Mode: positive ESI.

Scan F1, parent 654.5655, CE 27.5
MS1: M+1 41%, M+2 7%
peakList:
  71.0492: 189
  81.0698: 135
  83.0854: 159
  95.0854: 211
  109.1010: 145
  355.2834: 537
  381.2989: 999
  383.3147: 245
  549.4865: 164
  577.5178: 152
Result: Best ion formula, uncertain: C39H76NO6+. It comes off at 22.2 min.

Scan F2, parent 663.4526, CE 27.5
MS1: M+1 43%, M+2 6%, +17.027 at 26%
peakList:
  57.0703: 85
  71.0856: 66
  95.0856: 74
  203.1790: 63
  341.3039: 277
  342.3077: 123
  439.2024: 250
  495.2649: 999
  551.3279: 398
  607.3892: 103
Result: Tentatively Tris(2,4-di-tert-butylphenyl)phosphate, CC(C)(C)c1ccc(OP(=O)(Oc2ccc(C(C)(C)C)cc2C(C)(C)C)Oc2ccc(C(C)(C)C)cc2C(C)(C)C)c(C(C)(C)C)c1 (C42H63O4P, [M+H]+). It comes off at 22.0 min.
Candidates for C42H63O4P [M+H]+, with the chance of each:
  Tris(2,4-di-tert-butylphenyl)phosphate, CC(C)(C)c1ccc(OP(=O)(Oc2ccc(C(C)(C)C)cc2C(C)(C)C)Oc2ccc(C(C)(C)C)cc2C(C)(C)C)c(C(C)(C)C)c1 0.55
  tris(3,5-ditert-butylphenyl) phosphate, CC(C)(C)c1cc(OP(=O)(Oc2cc(C(C)(C)C)cc(C(C)(C)C)c2)Oc2cc(C(C)(C)C)cc(C(C)(C)C)c2)cc(C(C)(C)C)c1 0.10
  tris(2,5-ditert-butylphenyl) phosphate, CC(C)(C)c1ccc(C(C)(C)C)c(OP(=O)(Oc2cc(C(C)(C)C)ccc2C(C)(C)C)Oc2cc(C(C)(C)C)ccc2C(C)(C)C)c1 0.06
  tris(3,4-ditert-butylphenyl) phosphate, CC(C)(C)c1ccc(OP(=O)(Oc2ccc(C(C)(C)C)c(C(C)(C)C)c2)Oc2ccc(C(C)(C)C)c(C(C)(C)C)c2)cc1C(C)(C)C 0.05
  none of these 0.24

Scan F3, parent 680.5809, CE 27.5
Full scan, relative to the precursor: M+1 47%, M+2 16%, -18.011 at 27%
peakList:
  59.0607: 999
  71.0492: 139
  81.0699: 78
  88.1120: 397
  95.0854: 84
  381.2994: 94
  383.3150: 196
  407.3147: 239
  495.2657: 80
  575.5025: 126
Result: Best ion formula, uncertain: C41H78NO6+. The call may need more than this one scan. It comes off at 22.3 min.

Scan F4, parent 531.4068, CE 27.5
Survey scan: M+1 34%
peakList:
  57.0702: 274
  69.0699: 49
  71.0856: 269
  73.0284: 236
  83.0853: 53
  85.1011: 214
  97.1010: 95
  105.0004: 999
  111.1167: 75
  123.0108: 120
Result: Assigned ions: 123.0108 C3H7O3S+, 105.0004 C3H5O2S+, 85.1011 C6H13+, 73.0284 C3H5O2+, 71.0856 C5H11+, 57.0702 C4H9+. Likely CCCCCCCCCCCCOC(=O)CCSCCC(=O)OCCCCCCC(O)CCCCC or a close isomer (C30H58O5S, [M+H]+). Likely class: Carboxylic acids and derivatives. It comes off at 22.1 min.
Candidates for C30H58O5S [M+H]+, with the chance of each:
  Didodecyl 3,3'-sulphinylbispropionate, CCCCCCCCCCCCOC(=O)CC[S+]([O-])CCC(=O)OCCCCCCCCCCCC 0.30
  CCCCCCCCCCCCOC(=O)CCSCCC(=O)OCCCCCCC(O)CCCCC 0.05
  CCCCCCCCCCCCOC(=O)CCSCC(O)C(=O)OCCCCCCCCCCCC 0.04
  CC(C)CCCCCCCCCOC(=O)CC[S+]([O-])CCC(=O)OCCCCCCCCCC(C)C (in silico) 0.03
  CCCCCCCCCCCCOC(=O)CCSCCC(=O)OCCCCCCCCCCCCO (in silico) 0.03
  none of these 0.55

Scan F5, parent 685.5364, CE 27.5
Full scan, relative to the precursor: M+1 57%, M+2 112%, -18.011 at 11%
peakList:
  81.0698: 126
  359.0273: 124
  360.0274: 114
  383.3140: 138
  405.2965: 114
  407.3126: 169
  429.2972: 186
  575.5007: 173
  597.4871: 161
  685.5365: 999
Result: Best ion formula, uncertain: C41H74NaO6+. It comes off at 22.2 min.

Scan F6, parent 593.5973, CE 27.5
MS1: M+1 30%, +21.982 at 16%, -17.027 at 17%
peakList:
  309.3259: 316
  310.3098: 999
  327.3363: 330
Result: Fragment formulas: 327.3363 C20H43N2O+, 310.3098 C20H40NO+, 309.3259 C20H41N2+. Likely CCCCCCCCCCCCCCCCCC(=O)NCCNC(=O)CCCCCCCCCCCCCCCCC or a close isomer (C38H76N2O2, [M+H]+). It comes off at 22.3 min.
Candidates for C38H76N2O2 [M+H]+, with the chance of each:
  CCCCCCCCCCCCCCCCCC(=O)NCCNC(=O)CCCCCCCCCCCCCCCCC 0.75
  none of these 0.25

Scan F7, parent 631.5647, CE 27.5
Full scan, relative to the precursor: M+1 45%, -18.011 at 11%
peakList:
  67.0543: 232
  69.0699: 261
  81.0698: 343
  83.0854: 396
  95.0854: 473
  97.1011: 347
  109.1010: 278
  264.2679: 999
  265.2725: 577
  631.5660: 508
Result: Ion formula C41H75O4+; adduct and structure open. Likely class: Glycerolipids. This scan alone may not settle the call. It comes off at 22.1 min.

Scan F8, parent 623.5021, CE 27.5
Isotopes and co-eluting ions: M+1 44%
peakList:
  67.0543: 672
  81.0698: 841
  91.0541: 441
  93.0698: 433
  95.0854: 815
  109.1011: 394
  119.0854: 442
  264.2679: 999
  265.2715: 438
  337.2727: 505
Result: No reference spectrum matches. No confident formula. Small ions: 119.0854 C9H11+, 109.1011 C8H13+, 95.0854 C7H11+, 93.0698 C7H9+, 91.0541 C7H7+, 81.0698 C6H9+, 67.0543 C5H7+. It comes off at 22.6 min.

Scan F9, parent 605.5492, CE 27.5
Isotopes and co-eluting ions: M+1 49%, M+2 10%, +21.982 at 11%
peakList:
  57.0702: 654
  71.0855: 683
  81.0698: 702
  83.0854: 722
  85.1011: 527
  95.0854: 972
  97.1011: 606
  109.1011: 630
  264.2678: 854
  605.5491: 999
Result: C39H73O4+; most likely C39H74O5 as [M+H-H2O]+. No structure assigned. Likely class: Glycerolipids. This scan alone may not settle the call. It comes off at 22.1 min.

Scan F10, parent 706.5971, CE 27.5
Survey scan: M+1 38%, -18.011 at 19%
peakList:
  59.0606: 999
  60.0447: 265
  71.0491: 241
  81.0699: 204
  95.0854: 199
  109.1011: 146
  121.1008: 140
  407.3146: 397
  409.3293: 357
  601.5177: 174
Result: Best ion formula, uncertain: C43H80NO6+. Likely class: Glycerolipids. It comes off at 22.4 min.

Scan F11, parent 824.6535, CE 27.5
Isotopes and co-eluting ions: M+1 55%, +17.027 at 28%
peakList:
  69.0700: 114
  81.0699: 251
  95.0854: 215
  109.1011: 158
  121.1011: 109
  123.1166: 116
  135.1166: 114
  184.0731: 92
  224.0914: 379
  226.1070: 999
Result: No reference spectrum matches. No confident formula. Small ions: 135.1166 C10H15+, 123.1166 C9H15+, 121.1011 C9H13+, 109.1011 C8H13+, 95.0854 C7H11+, 81.0699 C6H9+, 69.0700 C5H9+. It comes off at 22.5 min.

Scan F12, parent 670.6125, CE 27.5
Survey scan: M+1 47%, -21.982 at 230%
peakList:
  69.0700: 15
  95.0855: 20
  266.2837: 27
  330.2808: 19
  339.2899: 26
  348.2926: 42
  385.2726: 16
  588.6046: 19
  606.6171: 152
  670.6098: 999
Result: A weak lead: Cer 42:2;O2, C42H81NO3, [M+Na]+. This ion alone may not settle the call. It comes off at 22.1 min.

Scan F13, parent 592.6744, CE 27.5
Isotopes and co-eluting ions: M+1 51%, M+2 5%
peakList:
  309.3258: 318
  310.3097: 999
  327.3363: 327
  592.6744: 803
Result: Best ion formula, uncertain: C41H86N+. Much of the strong signal is not assigned to this ion. It comes off at 22.2 min.

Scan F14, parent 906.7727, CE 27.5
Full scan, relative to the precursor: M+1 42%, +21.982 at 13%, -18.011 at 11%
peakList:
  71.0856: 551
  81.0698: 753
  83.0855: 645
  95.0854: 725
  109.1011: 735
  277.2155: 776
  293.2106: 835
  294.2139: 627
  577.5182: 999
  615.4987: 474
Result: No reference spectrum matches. No confident formula. Small ions: 109.1011 C8H13+, 95.0854 C7H11+, 83.0855 C6H11+, 81.0698 C6H9+, 71.0856 C5H11+. It comes off at 22.4 min.

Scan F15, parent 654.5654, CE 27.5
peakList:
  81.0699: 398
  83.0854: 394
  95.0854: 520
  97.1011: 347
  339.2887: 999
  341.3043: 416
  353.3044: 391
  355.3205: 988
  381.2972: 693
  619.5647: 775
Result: Best ion formula, uncertain: C39H76NO6+. The spectrum may be mixed. It comes off at 22.4 min.

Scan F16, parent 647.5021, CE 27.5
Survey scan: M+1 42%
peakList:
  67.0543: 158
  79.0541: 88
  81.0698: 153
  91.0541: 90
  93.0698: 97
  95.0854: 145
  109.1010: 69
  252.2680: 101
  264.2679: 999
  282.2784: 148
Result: Best ion formula, uncertain: C43H67O4+. This scan alone may not settle the call. Much of the strong signal is not assigned to this ion. It comes off at 22.2 min.

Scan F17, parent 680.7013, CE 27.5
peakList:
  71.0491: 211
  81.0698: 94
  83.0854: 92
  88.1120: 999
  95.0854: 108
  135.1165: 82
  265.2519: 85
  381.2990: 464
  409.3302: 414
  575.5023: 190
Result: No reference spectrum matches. No confident formula. Small ions: 135.1165 C10H15+, 95.0854 C7H11+, 88.1120 C5H14N+, 83.0854 C6H11+, 81.0698 C6H9+, 71.0491 C4H7O+. The spectrum may be mixed. It comes off at 22.0 min.

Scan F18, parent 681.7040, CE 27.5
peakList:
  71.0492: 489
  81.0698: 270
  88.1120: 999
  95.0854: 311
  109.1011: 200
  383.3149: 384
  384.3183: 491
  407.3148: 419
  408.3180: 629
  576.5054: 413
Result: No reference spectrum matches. No confident formula. Small ions: 109.1011 C8H13+, 95.0854 C7H11+, 88.1120 C5H14N+, 81.0698 C6H9+, 71.0492 C4H7O+. The spectrum may be mixed. It comes off at 22.2 min.

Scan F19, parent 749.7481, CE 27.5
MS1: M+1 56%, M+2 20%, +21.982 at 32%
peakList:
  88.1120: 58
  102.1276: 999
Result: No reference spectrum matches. Candidate ion formulas, none certain: C48H97N2O3+ 0.82. The first would be C48H96N2O3 as [M+H]+. Small ions: 102.1276 C6H16N+, 88.1120 C5H14N+. It comes off at 22.4 min.

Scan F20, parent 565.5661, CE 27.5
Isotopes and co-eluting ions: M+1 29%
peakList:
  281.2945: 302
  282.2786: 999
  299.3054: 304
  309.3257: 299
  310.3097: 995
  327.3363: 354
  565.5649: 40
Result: Likely N-[2-(hexadecanoylamino)ethyl]octadecanamide, CCCCCCCCCCCCCCCCCC(=O)NCCNC(=O)CCCCCCCCCCCCCCC or a close isomer (C36H72N2O2, [M+H]+). Likely class: Fatty Acyls. It comes off at 22.1 min.
Candidates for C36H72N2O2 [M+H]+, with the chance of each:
  N-[2-(hexadecanoylamino)ethyl]octadecanamide, CCCCCCCCCCCCCCCCCC(=O)NCCNC(=O)CCCCCCCCCCCCCCC 0.73
  none of these 0.27

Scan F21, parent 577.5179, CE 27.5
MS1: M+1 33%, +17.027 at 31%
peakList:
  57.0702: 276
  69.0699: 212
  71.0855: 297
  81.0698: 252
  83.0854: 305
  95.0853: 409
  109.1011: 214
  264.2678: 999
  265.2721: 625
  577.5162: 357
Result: Best ion formula, uncertain: C37H69O4+. It comes off at 22.1 min.

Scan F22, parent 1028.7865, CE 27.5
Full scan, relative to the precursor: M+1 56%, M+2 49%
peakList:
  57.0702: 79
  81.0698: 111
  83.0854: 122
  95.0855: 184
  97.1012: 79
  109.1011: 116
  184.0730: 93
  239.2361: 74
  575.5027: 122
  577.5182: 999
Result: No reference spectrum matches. No confident formula. Small ions: 109.1011 C8H13+, 97.1012 C7H13+, 95.0855 C7H11+, 83.0854 C6H11+, 81.0698 C6H9+, 57.0702 C4H9+. It comes off at 22.2 min.

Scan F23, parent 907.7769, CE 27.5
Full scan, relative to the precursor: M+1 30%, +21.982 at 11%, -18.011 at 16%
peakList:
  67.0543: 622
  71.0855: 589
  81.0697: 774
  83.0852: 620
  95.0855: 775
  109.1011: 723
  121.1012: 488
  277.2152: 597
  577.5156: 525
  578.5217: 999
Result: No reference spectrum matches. No confident formula. Small ions: 121.1012 C9H13+, 109.1011 C8H13+, 95.0855 C7H11+, 83.0852 C6H11+, 81.0697 C6H9+, 71.0855 C5H11+, 67.0543 C5H7+. It comes off at 22.4 min.

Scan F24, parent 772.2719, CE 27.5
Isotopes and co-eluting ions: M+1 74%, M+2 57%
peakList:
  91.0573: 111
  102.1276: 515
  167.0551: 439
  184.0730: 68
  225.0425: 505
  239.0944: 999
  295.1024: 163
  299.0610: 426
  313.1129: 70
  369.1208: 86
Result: Reads as siloxane background ion. It comes off at 22.1 min.

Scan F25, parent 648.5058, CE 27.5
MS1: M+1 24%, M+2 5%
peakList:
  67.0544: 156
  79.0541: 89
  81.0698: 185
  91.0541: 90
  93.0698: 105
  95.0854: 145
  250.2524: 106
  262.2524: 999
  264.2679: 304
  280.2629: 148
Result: Best ion formula, uncertain: C43H67O4+. What was isolated is the M+1 isotope of that ion. It comes off at 22.4 min.

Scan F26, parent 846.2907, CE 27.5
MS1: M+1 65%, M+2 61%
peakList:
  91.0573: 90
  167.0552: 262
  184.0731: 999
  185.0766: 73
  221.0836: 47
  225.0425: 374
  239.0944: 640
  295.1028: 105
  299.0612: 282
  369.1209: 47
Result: Reads as siloxane background ion. It comes off at 22.5 min.

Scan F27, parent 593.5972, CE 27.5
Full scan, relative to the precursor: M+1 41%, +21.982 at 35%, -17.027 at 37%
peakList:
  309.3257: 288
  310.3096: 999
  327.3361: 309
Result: Peaks explained: 327.3361 C20H43N2O+, 310.3096 C20H40NO+, 309.3257 C20H41N2+. Likely CCCCCCCCCCCCCCCCCC(=O)NCCNC(=O)CCCCCCCCCCCCCCCCC or a close isomer (C38H76N2O2, [M+H]+). Likely class: Fatty Acyls. It comes off at 22.5 min.
Candidates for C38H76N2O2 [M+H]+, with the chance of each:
  CCCCCCCCCCCCCCCCCC(=O)NCCNC(=O)CCCCCCCCCCCCCCCCC 0.75
  none of these 0.25

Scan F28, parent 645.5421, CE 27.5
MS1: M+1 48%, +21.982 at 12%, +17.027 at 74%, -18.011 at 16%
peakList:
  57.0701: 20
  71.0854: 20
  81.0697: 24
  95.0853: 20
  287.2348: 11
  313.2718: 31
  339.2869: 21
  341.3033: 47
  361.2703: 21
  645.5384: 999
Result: Best ion formula, uncertain: C39H74NaO5+. It comes off at 22.1 min.

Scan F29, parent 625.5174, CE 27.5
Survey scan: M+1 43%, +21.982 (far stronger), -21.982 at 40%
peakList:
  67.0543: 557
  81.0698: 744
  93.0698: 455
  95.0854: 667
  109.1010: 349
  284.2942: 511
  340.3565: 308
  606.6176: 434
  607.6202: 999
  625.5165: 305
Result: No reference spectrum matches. No confident formula. Small ions: 109.1010 C8H13+, 95.0854 C7H11+, 93.0698 C7H9+, 81.0698 C6H9+, 67.0543 C5H7+. It comes off at 22.5 min.

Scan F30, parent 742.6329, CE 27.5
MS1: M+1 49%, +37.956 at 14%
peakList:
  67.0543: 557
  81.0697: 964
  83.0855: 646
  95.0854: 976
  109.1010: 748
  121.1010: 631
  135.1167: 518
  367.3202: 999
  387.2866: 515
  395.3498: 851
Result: Assigned ions: 367.3202 C23H43O3+, 109.1010 C8H13+, 95.0854 C7H11+, 81.0697 C6H9+. C47H84NO5+; most likely C47H80O5 as [M+NH4]+. No structure assigned. It comes off at 22.1 min.

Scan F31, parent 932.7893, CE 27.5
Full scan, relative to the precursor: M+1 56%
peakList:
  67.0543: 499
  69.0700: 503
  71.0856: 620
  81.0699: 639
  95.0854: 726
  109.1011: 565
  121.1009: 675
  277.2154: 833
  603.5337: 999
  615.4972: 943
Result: Best ion formula, uncertain: C57H106NO8+. It comes off at 22.2 min.

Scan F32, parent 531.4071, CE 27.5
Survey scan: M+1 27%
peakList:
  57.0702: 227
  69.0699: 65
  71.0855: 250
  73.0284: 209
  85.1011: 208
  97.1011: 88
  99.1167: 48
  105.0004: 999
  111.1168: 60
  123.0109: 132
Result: Likely CCCCCCCCCCCCOC(=O)CCSCCC(=O)OCCCCCCC(O)CCCCC or a close isomer (C30H58O5S, [M+H]+). Likely class: Carboxylic acids and derivatives. It comes off at 22.3 min.
Candidates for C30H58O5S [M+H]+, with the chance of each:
  Didodecyl 3,3'-sulphinylbispropionate, CCCCCCCCCCCCOC(=O)CC[S+]([O-])CCC(=O)OCCCCCCCCCCCC 0.30
  CCCCCCCCCCCCOC(=O)CCSCCC(=O)OCCCCCCC(O)CCCCC 0.05
  CCCCCCCCCCCCOC(=O)CCSCC(O)C(=O)OCCCCCCCCCCCC 0.04
  CC(C)CCCCCCCCCOC(=O)CC[S+]([O-])CCC(=O)OCCCCCCCCCC(C)C (in silico) 0.03
  CCCCCCCCCCCCOC(=O)CCSCCC(=O)OCCCCCCCCCCCCO (in silico) 0.03
  none of these 0.55

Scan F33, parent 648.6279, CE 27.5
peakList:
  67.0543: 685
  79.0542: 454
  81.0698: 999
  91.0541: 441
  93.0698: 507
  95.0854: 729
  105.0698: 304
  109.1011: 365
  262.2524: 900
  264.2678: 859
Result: Probably Cer 42:2;O2, C42H81NO3, as [M+H]+. The spectrum may be mixed. It comes off at 22.5 min.

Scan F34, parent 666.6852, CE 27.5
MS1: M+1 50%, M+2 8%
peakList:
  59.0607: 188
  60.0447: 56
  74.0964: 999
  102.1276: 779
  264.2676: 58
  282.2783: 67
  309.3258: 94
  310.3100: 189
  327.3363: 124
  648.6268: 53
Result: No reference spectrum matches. Candidate ion formulas, none certain: C42H88N3O2+ 0.16. Small ions: 102.1276 C6H16N+, 74.0964 C4H12N+, 60.0447 C2H6NO+, 59.0607 C2H7N2+. It comes off at 22.0 min.

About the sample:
Instrument: Thermo Q Exactive Orbitrap
Method: positive mode
Run type: pooled QC
Sample metadata: genotype: WT; treatment: Control Diet; chromatography: Reversed phase; Imtakt Cadenza CD-C18 (150 x 2.1mm, 3um); sample source: Heart
Data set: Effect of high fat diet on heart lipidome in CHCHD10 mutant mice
